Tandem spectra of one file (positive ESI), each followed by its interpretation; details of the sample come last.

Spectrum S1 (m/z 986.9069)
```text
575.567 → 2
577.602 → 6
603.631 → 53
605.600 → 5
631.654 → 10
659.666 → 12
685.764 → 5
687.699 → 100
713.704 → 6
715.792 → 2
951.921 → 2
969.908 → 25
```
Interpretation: Tentative composition C63H120NO6+. RT 4388 s.

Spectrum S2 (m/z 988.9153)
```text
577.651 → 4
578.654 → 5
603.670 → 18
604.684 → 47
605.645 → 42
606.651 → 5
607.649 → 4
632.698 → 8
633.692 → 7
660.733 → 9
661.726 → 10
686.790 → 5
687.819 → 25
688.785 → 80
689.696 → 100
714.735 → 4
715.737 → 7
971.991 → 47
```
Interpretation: Tentative composition C63H120NO6+. The selected precursor is its M+2 isotope peak. RT 4390 s.

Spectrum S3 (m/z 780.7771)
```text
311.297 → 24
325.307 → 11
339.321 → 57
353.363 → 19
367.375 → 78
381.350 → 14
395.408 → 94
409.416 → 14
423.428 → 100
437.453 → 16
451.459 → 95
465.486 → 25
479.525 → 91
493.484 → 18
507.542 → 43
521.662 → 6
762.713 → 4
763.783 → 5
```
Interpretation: Tentative composition C50H102NO4+. This scan alone may not settle the call. RT 4394 s.

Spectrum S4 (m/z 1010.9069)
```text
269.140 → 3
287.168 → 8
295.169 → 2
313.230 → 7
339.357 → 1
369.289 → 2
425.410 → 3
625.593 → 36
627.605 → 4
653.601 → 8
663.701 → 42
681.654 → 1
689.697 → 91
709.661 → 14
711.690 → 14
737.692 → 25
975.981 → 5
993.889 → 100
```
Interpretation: Ion formula C65H120NO6+; adduct and structure open. Likely class: Glycerolipids. RT 4396 s.

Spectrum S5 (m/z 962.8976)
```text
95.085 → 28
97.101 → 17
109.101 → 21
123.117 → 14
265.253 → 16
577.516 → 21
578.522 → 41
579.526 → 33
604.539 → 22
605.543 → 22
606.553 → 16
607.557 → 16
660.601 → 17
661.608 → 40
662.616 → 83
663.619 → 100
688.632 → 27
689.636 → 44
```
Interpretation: Tentative composition C61H118NO6+. The selected precursor is its M+2 isotope peak. RT 4397 s.

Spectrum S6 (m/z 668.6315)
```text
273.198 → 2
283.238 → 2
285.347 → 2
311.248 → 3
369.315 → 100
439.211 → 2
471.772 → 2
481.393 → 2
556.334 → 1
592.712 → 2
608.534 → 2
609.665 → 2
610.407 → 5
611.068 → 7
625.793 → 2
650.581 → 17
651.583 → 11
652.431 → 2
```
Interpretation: Tentative composition C45H82NO2+. RT 4398 s.

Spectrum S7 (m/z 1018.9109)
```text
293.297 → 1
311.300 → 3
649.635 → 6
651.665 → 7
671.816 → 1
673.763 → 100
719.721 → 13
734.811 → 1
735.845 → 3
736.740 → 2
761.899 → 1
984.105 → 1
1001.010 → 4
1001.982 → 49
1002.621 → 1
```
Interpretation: Tentative composition C67H120NO5+. This scan alone may not settle the call. RT 4399 s.

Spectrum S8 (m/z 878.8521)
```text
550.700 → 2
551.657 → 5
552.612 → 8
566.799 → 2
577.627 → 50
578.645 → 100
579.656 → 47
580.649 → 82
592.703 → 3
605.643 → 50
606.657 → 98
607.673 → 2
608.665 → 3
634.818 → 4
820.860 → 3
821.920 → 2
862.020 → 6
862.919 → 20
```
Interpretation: Tentative composition C56H112NO5+. This scan alone may not settle the call. RT 4400 s.

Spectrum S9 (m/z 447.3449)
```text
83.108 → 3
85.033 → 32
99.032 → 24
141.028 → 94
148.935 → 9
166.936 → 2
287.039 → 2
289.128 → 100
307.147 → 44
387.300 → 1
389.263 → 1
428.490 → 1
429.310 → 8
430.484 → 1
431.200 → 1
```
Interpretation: Tentative composition C28H47O4+. This scan alone may not settle the call. Some main peaks are unassigned, so the spectrum may be mixed. RT 4401 s.

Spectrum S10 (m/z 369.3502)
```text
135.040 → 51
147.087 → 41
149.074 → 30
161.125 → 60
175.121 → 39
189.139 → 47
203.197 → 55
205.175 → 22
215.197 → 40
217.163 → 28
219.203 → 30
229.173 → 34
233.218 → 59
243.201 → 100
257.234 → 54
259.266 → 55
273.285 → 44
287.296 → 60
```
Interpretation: Ion formula C27H45+; adduct and structure open. This scan alone may not settle the call. Some main peaks are unassigned, so the spectrum may be mixed. RT 4402 s.

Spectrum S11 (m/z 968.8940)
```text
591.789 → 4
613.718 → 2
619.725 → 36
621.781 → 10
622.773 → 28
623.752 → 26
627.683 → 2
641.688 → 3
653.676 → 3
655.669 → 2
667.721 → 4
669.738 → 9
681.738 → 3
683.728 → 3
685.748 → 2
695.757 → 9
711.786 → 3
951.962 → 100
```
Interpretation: Tentative composition C63H118NO5+. This scan alone may not settle the call. RT 4403 s.

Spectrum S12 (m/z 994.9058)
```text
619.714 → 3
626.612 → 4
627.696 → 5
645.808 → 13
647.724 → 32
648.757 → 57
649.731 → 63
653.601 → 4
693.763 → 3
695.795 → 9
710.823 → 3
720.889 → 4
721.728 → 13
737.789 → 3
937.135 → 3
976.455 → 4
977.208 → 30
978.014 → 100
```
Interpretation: Tentative composition C65H118NO5+. The selected precursor is its M+2 isotope peak. RT 4403 s.

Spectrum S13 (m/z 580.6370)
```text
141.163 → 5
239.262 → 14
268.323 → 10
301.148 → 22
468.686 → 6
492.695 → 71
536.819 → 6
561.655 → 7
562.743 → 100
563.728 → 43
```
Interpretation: Likely inorganic or metal-containing ion. RT 4406 s.

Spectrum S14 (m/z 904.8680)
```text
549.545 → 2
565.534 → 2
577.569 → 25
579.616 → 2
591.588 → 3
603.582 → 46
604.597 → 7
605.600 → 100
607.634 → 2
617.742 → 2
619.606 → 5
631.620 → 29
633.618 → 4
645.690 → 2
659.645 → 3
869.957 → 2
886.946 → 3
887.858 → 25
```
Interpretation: Tentative composition C58H114NO5+. This scan alone may not settle the call. RT 4407 s.

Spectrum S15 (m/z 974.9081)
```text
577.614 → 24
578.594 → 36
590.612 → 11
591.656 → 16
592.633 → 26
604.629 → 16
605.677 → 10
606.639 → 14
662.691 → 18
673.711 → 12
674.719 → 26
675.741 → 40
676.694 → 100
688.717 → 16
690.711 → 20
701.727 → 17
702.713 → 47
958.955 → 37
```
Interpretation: Ion formula C62H120NO6+; adduct and structure open. RT 4409 s.

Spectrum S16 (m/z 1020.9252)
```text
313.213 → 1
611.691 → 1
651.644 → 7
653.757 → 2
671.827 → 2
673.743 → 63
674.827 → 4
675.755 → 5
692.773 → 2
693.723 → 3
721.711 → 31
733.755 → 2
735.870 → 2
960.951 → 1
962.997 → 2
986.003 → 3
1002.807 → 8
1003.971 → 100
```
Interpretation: Tentative composition C67H122NO5+. This scan alone may not settle the call. RT 4410 s.

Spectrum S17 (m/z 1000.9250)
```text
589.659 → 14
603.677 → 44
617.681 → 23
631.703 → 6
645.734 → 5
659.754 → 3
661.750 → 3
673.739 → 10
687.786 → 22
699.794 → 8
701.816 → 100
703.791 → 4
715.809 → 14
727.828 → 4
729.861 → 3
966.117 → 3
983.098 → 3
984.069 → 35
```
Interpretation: Tentative composition C64H122NO6+. This scan alone may not settle the call. RT 4411 s.

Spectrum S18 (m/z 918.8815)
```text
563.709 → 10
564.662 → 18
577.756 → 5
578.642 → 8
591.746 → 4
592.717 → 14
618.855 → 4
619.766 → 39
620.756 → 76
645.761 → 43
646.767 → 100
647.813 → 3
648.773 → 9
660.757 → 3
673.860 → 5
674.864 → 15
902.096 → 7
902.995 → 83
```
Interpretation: Tentative composition C59H116NO5+. This scan alone may not settle the call. RT 4413 s.

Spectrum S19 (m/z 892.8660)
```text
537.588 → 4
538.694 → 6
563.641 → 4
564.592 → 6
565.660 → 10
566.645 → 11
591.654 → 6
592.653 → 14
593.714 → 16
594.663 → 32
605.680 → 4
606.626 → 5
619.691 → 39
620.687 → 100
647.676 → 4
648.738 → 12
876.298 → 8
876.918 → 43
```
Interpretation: Tentative composition C57H114NO5+. RT 4413 s.

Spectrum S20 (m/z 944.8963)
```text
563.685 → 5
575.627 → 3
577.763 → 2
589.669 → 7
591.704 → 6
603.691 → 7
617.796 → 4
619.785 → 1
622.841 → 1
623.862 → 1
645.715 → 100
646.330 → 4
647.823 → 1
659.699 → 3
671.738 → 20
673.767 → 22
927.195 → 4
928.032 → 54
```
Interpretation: Tentative composition C61H118NO5+. This scan alone may not settle the call. RT 4414 s.

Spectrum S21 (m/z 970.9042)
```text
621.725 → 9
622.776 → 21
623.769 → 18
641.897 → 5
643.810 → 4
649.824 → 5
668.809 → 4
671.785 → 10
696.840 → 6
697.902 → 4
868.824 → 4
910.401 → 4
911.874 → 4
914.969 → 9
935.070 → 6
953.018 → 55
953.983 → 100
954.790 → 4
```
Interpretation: Tentative composition C63H118NO5+. The selected precursor is its M+2 isotope peak. RT 4415 s.

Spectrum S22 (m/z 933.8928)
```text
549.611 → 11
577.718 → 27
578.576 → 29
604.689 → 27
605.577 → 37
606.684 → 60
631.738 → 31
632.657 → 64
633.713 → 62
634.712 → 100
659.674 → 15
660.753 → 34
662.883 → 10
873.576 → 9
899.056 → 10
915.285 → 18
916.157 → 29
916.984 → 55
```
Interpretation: Tentative composition C59H117N2O5+. This scan alone may not settle the call. RT 4418 s.

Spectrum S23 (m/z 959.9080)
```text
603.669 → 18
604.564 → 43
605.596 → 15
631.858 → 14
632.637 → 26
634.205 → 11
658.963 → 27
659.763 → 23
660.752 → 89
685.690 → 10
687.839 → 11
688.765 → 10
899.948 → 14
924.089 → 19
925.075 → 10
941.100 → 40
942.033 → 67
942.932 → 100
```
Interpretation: Tentative composition C61H119N2O5+. This ion alone may not settle the call. RT 4419 s.

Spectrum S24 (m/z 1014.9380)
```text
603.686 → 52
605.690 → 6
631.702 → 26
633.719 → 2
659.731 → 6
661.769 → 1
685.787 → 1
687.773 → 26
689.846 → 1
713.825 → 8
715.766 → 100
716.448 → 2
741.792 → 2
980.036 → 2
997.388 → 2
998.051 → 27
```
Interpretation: Tentative composition C65H124NO6+. RT 4421 s.

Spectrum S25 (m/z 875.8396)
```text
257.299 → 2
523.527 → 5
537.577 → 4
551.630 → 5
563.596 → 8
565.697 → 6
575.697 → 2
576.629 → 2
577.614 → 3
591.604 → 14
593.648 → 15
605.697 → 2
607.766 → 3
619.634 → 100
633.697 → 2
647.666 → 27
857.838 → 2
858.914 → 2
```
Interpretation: Ion formula C57H111O5+; adduct and structure open. This scan alone may not settle the call. RT 4422 s.

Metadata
Source: Homo sapiens
Instrument: LTQ Orbitrap Velos
Study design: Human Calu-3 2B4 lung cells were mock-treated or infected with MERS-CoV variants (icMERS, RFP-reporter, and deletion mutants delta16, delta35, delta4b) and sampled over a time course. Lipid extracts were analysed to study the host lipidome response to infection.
Sample metadata: material: Calu-3 2B4 cells; method: lipidomics, positive mode; time: 24 hours; treatment: mock infection
Study: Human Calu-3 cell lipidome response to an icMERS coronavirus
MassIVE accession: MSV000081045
